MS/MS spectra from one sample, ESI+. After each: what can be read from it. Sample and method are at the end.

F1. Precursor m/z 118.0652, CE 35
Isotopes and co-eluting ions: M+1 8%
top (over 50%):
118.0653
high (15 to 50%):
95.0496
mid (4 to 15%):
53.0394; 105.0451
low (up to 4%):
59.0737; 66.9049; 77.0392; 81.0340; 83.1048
Fragment formulas: 77.0392 C6H5+, 53.0394 C4H5+. Best ion formula, uncertain: C8H8N+. Retention time: 20.0 min.

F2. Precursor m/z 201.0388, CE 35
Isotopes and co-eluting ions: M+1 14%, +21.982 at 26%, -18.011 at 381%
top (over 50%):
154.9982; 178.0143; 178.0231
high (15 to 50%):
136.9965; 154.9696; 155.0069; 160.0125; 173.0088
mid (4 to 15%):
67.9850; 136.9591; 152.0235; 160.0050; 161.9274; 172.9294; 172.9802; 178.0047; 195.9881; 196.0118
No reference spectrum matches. No formula scored well. Precursor loses C2H4 to 173.0088, C2H6O to 154.9982. By mass alone: 173.0088 C6H5O6+. Retention time: 20.0 min.

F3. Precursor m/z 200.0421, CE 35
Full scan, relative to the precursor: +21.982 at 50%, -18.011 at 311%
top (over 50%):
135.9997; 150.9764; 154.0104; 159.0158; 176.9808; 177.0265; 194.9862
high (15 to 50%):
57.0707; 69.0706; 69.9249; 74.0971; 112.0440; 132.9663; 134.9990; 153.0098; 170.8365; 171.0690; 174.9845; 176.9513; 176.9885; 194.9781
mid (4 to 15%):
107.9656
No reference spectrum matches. No formula scored well. Retention time: 20.1 min.

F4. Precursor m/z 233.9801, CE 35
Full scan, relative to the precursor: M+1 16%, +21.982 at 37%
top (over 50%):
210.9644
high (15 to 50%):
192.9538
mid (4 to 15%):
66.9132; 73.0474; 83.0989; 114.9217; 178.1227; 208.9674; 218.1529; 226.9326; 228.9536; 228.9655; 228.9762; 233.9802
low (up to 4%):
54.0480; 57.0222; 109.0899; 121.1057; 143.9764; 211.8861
Likely inorganic or metal-containing ion. Estimated probability 0.80. Retention time: 20.1 min.

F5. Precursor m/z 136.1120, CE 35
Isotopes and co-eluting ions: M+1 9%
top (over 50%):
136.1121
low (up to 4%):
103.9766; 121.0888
The ion is C9H14N+. A better scan would help confirm this. Estimated probability 0.98. Retention time: 20.1 min.

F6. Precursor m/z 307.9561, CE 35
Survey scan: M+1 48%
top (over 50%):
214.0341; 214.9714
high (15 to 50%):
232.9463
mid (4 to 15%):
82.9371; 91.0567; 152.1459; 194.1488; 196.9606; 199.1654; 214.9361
Likely inorganic or metal-containing ion. Estimated probability 0.80. Retention time: 20.1 min.

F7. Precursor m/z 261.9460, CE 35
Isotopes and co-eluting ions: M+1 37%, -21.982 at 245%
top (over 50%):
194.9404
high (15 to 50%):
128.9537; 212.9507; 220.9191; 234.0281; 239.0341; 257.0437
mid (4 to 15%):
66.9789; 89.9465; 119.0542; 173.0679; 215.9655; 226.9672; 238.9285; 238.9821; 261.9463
Likely inorganic or metal-containing ion. Estimated probability 0.80. Retention time: 20.1 min.

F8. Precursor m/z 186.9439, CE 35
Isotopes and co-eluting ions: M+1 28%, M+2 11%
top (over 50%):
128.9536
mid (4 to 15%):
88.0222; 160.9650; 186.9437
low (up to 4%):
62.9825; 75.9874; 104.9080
Likely inorganic or metal-containing ion. Estimated probability 0.80. Retention time: 20.1 min.

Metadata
Acquired on: Q Exactive
Latitude and longitude as deposited: 48.15 N, 123.01 W
Setting: Puget Sound seawater, 8 m depth, summer
Method: HILIC positive mode DDA
Material: marine particulate matter on filter
Time: 0 hours
Treatment: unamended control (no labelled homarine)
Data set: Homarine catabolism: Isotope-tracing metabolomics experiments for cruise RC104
